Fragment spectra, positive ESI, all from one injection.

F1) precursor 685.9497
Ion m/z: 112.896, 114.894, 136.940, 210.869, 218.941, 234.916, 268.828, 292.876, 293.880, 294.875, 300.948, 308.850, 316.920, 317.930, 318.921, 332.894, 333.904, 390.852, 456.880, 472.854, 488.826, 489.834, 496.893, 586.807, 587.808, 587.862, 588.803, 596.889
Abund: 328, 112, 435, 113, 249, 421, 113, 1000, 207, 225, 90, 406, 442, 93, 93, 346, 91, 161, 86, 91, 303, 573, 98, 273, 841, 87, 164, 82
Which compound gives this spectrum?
Reads as inorganic or metal-containing ion. RT 0.4 min.

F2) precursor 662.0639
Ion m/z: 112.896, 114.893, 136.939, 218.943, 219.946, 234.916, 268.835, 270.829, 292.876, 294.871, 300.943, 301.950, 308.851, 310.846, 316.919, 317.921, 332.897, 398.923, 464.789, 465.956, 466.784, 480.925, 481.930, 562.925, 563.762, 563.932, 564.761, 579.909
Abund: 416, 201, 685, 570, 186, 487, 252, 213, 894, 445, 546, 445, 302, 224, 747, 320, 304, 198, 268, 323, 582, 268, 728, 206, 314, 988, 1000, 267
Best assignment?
Reads as inorganic or metal-containing ion. RT 0.4 min.

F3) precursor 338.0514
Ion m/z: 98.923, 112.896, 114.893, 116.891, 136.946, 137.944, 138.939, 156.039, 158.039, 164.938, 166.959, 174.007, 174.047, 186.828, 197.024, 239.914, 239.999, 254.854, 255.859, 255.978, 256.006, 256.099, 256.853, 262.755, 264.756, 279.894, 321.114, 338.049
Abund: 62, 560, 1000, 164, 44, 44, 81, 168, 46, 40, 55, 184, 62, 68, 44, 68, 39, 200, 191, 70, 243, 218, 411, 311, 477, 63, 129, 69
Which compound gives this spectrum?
Reads as inorganic or metal-containing ion. RT 0.4 min.

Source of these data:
Organism or sample type: Homo sapiens
Clinical group: Normoglycemic
Material: plasma
Neuropathy: no neuropathy
Method: reversed-phase LC-MS QTOF positive mode
Dataset: Metabolomics Workbench ST000744 - GNPS - Metabolomics of intensive weight management clinic (IWMC) weight loss
